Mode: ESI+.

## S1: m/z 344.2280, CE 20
1. 89.0599 (I=27.5) (C4H9O2+)
2. 133.0860 (I=49.3) (C6H13O3+)
3. 177.1118 (I=16.8) (C8H17O4+)
4. 244.9980 (I=15.9)
5. 283.1752 (I=7.0) (C12H27O7+ (loss of C2H7NO))
6. 292.8357 (I=8.6)
7. 310.8466 (I=5.7)
8. 320.8301 (I=17.5)
9. 327.2012 (I=100.0) (C14H31O8+ (loss of NH3))
10. 338.8405 (I=10.7)
Assignment: [M+NH4]+ of C14H30O8; best candidate, uncertain: heptaethylene glycol, OCCOCCOCCOCCOCCOCCOCCO. A better scan would help confirm this. Confidence 0.58.
Candidates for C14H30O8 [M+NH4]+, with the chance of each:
heptaethylene glycol, OCCOCCOCCOCCOCCOCCOCCO 58%
other 42%

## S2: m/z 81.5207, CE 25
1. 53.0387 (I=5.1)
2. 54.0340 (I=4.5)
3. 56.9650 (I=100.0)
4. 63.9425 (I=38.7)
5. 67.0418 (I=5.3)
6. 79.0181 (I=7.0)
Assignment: No formula scored well. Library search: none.

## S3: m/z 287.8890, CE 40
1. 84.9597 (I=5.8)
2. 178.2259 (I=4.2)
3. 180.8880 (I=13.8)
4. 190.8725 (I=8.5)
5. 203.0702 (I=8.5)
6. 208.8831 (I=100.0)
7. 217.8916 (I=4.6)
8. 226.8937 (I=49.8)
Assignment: Reads as inorganic or metal-containing ion. Confidence 0.80.

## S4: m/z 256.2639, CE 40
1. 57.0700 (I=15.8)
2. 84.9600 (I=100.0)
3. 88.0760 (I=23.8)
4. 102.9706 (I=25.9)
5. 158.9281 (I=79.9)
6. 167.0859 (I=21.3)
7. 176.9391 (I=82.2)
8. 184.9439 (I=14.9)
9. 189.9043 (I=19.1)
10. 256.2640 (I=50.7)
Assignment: Tentative composition C16H34NO+. Some main peaks are unassigned, so the spectrum may be mixed.

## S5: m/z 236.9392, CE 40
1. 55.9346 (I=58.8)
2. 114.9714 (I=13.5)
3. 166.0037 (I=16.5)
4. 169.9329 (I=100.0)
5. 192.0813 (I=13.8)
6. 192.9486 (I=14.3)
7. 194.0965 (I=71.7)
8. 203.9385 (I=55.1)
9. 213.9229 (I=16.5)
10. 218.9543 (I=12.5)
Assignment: Reads as inorganic or metal-containing ion. A better scan would help confirm this. Confidence 0.78.

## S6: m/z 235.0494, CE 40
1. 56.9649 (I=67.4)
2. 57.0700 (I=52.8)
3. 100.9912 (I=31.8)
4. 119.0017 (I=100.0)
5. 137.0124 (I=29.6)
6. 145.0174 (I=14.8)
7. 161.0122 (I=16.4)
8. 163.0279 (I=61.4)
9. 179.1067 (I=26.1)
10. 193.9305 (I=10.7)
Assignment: Probably not a sample metabolite as such: calcium adduct ion, CaC7H15O6+. Confidence 0.70.

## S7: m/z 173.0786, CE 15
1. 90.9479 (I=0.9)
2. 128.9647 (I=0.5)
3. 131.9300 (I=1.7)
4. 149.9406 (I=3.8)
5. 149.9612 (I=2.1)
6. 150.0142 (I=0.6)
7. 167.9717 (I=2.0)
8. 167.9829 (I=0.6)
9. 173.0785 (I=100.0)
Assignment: Reads as inorganic or metal-containing ion. A better scan would help confirm this. Confidence 0.78.

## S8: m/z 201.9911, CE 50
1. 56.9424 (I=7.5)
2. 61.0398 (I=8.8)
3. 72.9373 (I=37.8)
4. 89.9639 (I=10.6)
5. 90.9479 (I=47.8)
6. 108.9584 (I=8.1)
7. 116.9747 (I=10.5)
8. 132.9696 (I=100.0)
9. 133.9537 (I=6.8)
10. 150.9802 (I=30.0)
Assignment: Reads as inorganic or metal-containing ion. Confidence 0.80.

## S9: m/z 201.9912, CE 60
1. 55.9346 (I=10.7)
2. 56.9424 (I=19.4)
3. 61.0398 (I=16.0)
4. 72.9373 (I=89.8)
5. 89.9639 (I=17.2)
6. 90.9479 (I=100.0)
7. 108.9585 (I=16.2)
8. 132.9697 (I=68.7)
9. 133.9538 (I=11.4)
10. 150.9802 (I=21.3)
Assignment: Reads as inorganic or metal-containing ion. Confidence 0.80.

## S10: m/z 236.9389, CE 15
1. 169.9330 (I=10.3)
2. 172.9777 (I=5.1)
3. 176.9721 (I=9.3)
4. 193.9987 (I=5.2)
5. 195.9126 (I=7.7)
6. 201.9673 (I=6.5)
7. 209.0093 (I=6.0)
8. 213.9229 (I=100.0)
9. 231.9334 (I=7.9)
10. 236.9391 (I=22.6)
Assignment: Reads as inorganic or metal-containing ion. Confidence 0.65.

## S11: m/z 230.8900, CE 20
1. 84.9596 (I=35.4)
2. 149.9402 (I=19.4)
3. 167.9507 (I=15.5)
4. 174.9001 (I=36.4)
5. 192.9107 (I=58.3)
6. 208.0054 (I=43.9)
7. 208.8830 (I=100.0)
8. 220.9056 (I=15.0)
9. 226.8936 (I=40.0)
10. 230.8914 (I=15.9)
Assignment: Reads as inorganic or metal-containing ion. A better scan would help confirm this. Confidence 0.78.

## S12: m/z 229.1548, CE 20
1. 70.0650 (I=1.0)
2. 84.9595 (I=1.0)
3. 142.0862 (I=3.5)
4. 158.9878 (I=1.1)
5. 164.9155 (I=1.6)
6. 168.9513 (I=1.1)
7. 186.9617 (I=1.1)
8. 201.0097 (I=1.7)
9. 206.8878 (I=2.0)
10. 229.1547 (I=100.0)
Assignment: The ion is C11H21N2O3+. A better scan would help confirm this.

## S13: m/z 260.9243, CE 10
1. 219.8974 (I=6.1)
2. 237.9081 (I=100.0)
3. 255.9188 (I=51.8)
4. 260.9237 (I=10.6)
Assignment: Reads as inorganic or metal-containing ion. Confidence 0.80.

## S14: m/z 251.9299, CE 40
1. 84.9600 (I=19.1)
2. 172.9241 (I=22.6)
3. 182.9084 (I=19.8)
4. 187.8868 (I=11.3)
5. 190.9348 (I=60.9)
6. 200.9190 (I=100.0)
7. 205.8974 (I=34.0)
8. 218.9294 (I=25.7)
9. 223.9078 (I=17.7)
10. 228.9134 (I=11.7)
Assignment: Reads as inorganic or metal-containing ion. Confidence 0.80.

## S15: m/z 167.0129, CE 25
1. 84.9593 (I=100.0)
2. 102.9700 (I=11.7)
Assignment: Probably not a sample metabolite as such: calcium adduct ion, CaC5H7N2O2+. Confidence 0.89.

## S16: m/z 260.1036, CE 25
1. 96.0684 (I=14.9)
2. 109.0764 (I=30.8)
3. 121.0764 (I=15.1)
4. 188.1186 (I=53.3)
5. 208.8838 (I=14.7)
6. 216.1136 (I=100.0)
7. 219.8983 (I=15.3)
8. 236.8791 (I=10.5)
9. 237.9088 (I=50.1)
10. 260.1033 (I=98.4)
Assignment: Losses from the precursor: CO2 to 216.1136. Small ions: 121.0764 C7H9N2+, 109.0764 C6H9N2+. No formula scored well. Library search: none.

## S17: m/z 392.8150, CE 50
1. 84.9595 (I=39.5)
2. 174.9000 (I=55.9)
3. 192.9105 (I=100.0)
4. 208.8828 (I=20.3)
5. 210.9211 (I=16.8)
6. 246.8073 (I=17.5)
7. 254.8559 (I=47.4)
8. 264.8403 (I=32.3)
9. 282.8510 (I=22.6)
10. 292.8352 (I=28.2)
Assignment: Reads as inorganic or metal-containing ion. Confidence 0.80.

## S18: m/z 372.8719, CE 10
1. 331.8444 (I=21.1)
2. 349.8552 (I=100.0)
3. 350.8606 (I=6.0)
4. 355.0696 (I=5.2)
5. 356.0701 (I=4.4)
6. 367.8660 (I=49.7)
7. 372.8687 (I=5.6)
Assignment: Reads as inorganic or metal-containing ion. Confidence 0.80.

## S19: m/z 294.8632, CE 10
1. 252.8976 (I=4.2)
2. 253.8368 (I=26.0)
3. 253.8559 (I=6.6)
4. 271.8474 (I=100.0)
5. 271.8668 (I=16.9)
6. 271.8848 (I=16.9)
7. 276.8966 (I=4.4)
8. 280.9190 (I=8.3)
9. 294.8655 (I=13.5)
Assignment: Reads as inorganic or metal-containing ion. Confidence 0.80.

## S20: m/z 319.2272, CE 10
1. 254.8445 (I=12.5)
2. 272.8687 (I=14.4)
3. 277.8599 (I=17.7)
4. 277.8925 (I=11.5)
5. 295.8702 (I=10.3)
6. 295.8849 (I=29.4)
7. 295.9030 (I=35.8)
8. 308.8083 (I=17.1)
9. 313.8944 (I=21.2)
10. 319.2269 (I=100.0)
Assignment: Tentative composition C20H31O3+. Some main peaks are unassigned, so the spectrum may be mixed.

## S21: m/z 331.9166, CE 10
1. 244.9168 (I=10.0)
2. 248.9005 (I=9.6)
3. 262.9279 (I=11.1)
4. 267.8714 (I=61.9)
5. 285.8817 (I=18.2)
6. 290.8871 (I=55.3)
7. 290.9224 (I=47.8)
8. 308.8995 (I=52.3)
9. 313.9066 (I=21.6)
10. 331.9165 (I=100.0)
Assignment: Reads as inorganic or metal-containing ion. Confidence 0.80.

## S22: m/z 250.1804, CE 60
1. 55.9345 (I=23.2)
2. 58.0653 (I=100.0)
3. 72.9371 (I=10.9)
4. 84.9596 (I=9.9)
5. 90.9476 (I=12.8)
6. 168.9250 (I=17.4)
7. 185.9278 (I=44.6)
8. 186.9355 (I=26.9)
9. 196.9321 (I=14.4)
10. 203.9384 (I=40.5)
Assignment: Ion C15H24NO2+, likely [M+H]+ of C15H23NO2; structure open. Some main peaks are unassigned, so the spectrum may be mixed.

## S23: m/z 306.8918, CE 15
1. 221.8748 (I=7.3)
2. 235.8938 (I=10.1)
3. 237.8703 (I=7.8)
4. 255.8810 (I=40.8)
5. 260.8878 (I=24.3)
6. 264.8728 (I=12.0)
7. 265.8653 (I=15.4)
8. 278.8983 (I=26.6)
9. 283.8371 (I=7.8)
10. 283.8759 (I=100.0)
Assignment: Reads as inorganic or metal-containing ion. Confidence 0.80.

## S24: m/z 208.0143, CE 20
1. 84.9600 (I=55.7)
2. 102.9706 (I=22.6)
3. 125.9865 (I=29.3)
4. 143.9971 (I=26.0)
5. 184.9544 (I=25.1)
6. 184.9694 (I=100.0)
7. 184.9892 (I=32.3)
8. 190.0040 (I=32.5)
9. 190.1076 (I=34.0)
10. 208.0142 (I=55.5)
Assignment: Losses from the precursor: H2O to 190.0040, CH2O2 + H2O to 143.9971. No formula scored well. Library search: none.

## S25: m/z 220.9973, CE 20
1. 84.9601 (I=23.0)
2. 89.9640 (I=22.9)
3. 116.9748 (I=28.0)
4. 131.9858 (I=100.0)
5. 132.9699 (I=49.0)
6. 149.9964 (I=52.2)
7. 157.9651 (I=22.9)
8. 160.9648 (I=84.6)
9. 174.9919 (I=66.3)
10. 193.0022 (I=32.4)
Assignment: Probably not a sample metabolite as such: iron adduct ion, FeC3H9N4O4+. Confidence 0.88.

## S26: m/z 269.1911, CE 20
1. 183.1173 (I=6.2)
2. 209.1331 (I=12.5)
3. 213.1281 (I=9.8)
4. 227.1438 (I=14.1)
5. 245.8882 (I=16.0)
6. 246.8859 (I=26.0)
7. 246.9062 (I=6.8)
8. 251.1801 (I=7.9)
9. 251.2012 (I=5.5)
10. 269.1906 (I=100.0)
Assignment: The ion is C19H25O+. Possibly formed in the source.

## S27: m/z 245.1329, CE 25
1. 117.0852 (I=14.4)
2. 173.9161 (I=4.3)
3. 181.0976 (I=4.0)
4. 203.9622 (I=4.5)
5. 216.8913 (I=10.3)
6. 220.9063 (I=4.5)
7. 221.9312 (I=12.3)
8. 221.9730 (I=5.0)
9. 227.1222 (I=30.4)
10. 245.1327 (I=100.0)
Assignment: Losses from the precursor: H2O to 227.1222. No formula scored well. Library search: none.

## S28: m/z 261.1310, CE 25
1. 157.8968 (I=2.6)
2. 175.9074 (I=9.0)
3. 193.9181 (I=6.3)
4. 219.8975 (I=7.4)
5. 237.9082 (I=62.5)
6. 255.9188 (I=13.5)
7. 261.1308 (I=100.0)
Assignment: The ion is C10H22NaO6+. Another ion of the same compound would help confirm this.

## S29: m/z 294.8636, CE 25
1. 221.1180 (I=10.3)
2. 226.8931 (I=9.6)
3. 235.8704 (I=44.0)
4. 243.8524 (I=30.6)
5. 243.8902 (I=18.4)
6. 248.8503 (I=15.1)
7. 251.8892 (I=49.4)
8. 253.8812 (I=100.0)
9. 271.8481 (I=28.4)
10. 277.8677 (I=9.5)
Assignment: Reads as inorganic or metal-containing ion. Confidence 0.80.

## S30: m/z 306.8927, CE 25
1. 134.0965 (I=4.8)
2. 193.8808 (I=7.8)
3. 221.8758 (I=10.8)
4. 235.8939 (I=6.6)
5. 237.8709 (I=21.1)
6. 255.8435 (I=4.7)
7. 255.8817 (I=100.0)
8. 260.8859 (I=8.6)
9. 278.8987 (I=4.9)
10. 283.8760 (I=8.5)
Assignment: Reads as inorganic or metal-containing ion. Confidence 0.80.

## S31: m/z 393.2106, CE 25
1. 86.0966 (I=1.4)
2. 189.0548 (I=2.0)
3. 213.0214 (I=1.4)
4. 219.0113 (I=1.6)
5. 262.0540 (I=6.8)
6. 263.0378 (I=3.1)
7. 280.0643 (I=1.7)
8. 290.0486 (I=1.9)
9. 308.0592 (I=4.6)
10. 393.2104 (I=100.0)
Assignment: Small ions: 86.0966 C5H12N+. Possible markers: 86.0966 (leucine or isoleucine immonium). No formula scored well. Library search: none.

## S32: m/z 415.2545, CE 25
1. 73.0470 (I=11.3)
2. 89.0600 (I=100.0) (C4H9O2+)
3. 91.0573 (I=12.4)
4. 133.0863 (I=82.8) (C6H13O3+)
5. 177.1126 (I=10.6) (C8H17O4+)
6. 191.9899 (I=7.5)
7. 256.9085 (I=10.4)
8. 344.9776 (I=30.1)
9. 347.8201 (I=6.9)
10. 382.3415 (I=7.1)
Assignment: [M+H]+ of C18H38O10, probably Nonaethylene glycol, OCCOCCOCCOCCOCCOCCOCCOCCOCCO. Confidence 0.83.
Candidates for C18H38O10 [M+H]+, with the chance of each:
Nonaethylene glycol, OCCOCCOCCOCCOCCOCCOCCOCCOCCO 83%
other 17%

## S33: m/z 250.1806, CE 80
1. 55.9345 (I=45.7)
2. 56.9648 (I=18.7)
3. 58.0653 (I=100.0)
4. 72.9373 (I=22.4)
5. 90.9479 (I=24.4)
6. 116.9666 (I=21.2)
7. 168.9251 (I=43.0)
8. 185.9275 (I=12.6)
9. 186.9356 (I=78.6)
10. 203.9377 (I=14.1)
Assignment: Ion C15H24NO2+, likely [M+H]+ of C15H23NO2; structure open. Some main peaks are unassigned, so the spectrum may be mixed.

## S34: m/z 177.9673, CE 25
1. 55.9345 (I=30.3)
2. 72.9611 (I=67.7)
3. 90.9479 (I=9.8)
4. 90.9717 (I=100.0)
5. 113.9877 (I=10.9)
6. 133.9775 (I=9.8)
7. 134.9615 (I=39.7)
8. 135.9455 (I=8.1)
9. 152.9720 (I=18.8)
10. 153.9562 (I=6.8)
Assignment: Reads as inorganic or metal-containing ion. Confidence 0.80.

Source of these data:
Source given for the study: Homo sapiens
Title: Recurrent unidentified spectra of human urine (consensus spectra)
